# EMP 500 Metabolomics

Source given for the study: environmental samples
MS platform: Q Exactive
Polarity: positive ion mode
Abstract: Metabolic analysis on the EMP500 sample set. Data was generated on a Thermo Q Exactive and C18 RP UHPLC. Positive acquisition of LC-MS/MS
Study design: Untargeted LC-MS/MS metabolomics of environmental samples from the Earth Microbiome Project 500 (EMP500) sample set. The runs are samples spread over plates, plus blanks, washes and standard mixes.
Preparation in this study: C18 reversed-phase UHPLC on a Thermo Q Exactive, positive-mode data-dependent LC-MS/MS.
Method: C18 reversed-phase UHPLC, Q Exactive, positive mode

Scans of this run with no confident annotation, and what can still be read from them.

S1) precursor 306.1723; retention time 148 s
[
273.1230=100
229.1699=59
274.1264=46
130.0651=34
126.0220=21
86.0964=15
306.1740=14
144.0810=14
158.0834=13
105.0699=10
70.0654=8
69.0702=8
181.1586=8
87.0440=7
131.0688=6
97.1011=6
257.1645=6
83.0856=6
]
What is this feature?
Ion formula probably C14H28NO4S+. Another ion of the same compound would help confirm this.

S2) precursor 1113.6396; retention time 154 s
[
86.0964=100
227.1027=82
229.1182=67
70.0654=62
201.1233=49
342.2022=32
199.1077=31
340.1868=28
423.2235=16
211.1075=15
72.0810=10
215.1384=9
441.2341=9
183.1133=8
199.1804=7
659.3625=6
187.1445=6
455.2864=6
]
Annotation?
Small ions: 86.0964 C5H12N+, 72.0810 C4H10N+, 70.0654 C4H8N+. Often a marker: 86.0964 (leucine or isoleucine immonium), 70.0654 (proline immonium); isomers are possible.

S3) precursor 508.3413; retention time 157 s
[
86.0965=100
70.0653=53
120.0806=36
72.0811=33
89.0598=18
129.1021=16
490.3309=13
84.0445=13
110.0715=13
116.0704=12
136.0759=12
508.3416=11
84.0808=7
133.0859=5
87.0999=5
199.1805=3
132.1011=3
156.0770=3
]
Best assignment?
Neutral losses: H2O to 490.3309. Small ions: 136.0759 C8H10NO+, 133.0859 C6H13O3+, 129.1021 C6H13N2O+, 120.0806 C8H10N+, 116.0704 C5H10NO2+, 110.0715 C5H8N3+, 89.0598 C4H9O2+, 86.0965 C5H12N+, 84.0808 C5H10N+, 84.0445 C4H6NO+, 72.0811 C4H10N+, 70.0653 C4H8N+. Often a marker: 120.0806 (phenylalanine immonium), 89.0598 (polyethylene glycol unit), 86.0965 (leucine or isoleucine immonium); isomers are possible.

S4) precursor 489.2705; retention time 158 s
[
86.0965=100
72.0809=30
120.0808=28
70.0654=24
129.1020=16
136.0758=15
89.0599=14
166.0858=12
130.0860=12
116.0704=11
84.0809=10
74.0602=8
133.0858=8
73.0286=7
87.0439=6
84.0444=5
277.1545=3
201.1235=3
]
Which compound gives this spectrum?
Small ions: 136.0758 C8H10NO+, 133.0858 C6H13O3+, 130.0860 C6H12NO2+, 129.1020 C6H13N2O+, 120.0808 C8H10N+, 116.0704 C5H10NO2+, 89.0599 C4H9O2+, 87.0439 C4H7O2+, 86.0965 C5H12N+, 84.0809 C5H10N+, 74.0602 C3H8NO+, 73.0286 C3H5O2+, 72.0809 C4H10N+, 70.0654 C4H8N+. Often a marker: 136.0758 (tyrosine immonium), 120.0808 (phenylalanine immonium), 86.0965 (leucine or isoleucine immonium); isomers are possible. Candidate ion formulas, none certain: C25H37N4O6+ (98% of fragment height).

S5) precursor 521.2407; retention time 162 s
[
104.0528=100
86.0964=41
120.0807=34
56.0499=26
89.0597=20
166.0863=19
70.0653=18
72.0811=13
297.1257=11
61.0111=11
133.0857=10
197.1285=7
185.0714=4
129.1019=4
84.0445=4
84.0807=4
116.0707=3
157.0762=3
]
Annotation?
Ion C25H37N4O6S+, likely [M+H]+ of C25H36N4O6S; structure open.
Peaks: 56.0499 = C3H6N+; 61.0111 = C2H5S+; 70.0653 = C4H8N+; 72.0811 = C4H10N+; 86.0964 = C5H12N+; 104.0528 = C4H10NS+; 120.0807 = C8H10N+; 129.1019 = C6H13N2O+; 166.0863 = C9H12NO2+; 185.0714 = C11H9N2O+; 197.1285 = C10H17N2O2+; 297.1257 = C14H21N2O3S+

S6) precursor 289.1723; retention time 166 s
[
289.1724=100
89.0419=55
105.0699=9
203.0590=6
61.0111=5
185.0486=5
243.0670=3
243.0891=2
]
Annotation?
Small ions: 105.0699 C8H9+. Candidate ion formulas, none certain: C17H25N2S+ (54% of fragment height).

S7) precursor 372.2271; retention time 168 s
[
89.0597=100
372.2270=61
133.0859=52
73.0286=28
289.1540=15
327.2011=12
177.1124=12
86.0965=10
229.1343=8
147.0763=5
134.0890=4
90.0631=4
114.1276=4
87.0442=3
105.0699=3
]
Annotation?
Small ions: 147.0763 C5H11N2O3+, 133.0859 C6H13O3+, 89.0597 C4H9O2+, 86.0965 C5H12N+, 73.0286 C3H5O2+. Often a marker: 133.0859 (polyethylene glycol unit), 89.0597 (polyethylene glycol unit); isomers are possible. Candidate ion formulas, none certain: C17H36NNaO4P+ (81% of fragment height).

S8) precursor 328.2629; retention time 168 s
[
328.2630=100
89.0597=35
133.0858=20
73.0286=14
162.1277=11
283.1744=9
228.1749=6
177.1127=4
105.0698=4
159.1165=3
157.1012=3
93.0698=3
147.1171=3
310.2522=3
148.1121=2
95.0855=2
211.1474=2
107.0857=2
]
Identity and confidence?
Small ions: 162.1277 C11H16N+, 159.1165 C12H15+, 157.1012 C12H13+, 148.1121 C10H14N+, 147.1171 C11H15+, 107.0857 C8H11+, 105.0698 C8H9+, 95.0855 C7H11+, 93.0698 C7H9+, 89.0597 C4H9O2+, 73.0286 C3H5O2+. Often a marker: 89.0597 (polyethylene glycol unit); isomers are possible.

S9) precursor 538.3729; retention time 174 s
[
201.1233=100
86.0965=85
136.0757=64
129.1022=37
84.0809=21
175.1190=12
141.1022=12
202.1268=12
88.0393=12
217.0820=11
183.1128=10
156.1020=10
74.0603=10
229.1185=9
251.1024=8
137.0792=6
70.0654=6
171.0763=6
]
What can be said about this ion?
Ion formula probably C30H52NO7+. This scan alone may not settle the call.

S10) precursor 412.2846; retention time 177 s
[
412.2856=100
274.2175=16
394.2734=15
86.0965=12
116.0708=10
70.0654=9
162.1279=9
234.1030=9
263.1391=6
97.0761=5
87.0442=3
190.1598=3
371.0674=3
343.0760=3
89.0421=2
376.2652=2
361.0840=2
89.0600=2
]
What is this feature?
Ion formula probably C26H38NO3+.
Peaks: 70.0654 = C4H8N+; 86.0965 = C5H12N+; 87.0442 = C4H7O2+; 116.0708 = C5H10NO2+; 162.1279 = C11H16N+; 190.1598 = C13H20N+; 274.2175 = C18H28NO+; 394.2734 = C26H36NO2+ (loss of H2O); 412.2856 = C26H38NO3+ (precursor)
Possible structures for C26H37NO3 [M+H]+ (probability): C=C1CCCC2(C)CC3OC(=O)C(CN(CC)CC(C)(O)c4ccccc4)C3CC12 (14%); CCN(CC1C(=O)OC2CC3(C)CCCC(C)=C3CC21)CC(C)(O)c1ccccc1 (12%); Dysolenticin J, CC1(C)C(O)CCC2(C)C3CCC4(C)C(C5=CC(=O)NC5=O)CCC4(C)C3=CCC12 (9%); something else (65%)

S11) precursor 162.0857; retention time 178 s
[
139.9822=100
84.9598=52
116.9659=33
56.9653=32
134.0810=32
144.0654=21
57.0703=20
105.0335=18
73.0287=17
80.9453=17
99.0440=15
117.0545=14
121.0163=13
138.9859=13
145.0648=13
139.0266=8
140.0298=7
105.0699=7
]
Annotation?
Small ions: 134.0810 C5H12NO3+, 117.0545 C5H9O3+, 73.0287 C3H5O2+.

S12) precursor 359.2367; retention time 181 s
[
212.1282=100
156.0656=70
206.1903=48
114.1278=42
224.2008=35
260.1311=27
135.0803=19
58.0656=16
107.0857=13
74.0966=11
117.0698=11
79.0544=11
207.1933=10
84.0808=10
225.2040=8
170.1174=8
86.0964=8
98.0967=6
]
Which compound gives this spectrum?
Small ions: 170.1174 C9H16NO2+, 156.0656 C7H10NO3+, 135.0803 C9H11O+, 117.0698 C9H9+, 114.1278 C7H16N+, 107.0857 C8H11+, 98.0967 C6H12N+, 86.0964 C5H12N+, 84.0808 C5H10N+, 79.0544 C6H7+, 74.0966 C4H12N+, 58.0656 C3H8N+. Candidate ion formulas, none certain: C18H35N2O3S+ (93% of fragment height).

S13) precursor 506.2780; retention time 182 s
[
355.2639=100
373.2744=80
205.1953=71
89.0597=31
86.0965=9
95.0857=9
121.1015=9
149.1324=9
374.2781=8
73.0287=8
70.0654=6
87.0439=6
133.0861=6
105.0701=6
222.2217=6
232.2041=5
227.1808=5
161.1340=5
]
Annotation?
Small ions: 149.1324 C11H17+, 133.0861 C6H13O3+, 121.1015 C9H13+, 105.0701 C8H9+, 95.0857 C7H11+, 89.0597 C4H9O2+, 87.0439 C4H7O2+, 86.0965 C5H12N+, 73.0287 C3H5O2+, 70.0654 C4H8N+. Often a marker: 89.0597 (polyethylene glycol unit); isomers are possible.

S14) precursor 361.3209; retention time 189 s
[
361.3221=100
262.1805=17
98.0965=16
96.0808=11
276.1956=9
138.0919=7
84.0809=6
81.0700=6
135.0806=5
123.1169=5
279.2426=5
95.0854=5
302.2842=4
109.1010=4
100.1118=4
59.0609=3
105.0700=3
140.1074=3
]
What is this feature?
The ion is C23H41N2O+.
Peaks: 59.0609 = C2H7N2+; 81.0700 = C6H9+; 84.0809 = C5H10N+; 95.0854 = C7H11+; 96.0808 = C6H10N+; 98.0965 = C6H12N+; 100.1118 = C6H14N+; 105.0700 = C8H9+; 109.1010 = C8H13+; 123.1169 = C9H15+; 135.0806 = C9H11O+; 138.0919 = C8H12NO+; 140.1074 = C8H14NO+; 279.2426 = C17H31N2O+ (loss of C6H10); 302.2842 = C21H36N+ (loss of C2H5NO); 361.3221 = C23H41N2O+ (precursor)

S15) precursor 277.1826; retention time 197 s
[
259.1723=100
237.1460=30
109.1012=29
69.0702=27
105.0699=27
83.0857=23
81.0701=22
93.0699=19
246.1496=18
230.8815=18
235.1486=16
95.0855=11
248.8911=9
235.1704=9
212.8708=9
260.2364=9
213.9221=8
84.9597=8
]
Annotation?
Ion formula probably C14H29O3S+.
Peaks: 69.0702 = C5H9+; 81.0701 = C6H9+; 83.0857 = C6H11+; 93.0699 = C7H9+; 95.0855 = C7H11+; 105.0699 = C8H9+; 109.1012 = C8H13+; 259.1723 = C14H27O2S+ (loss of H2O)
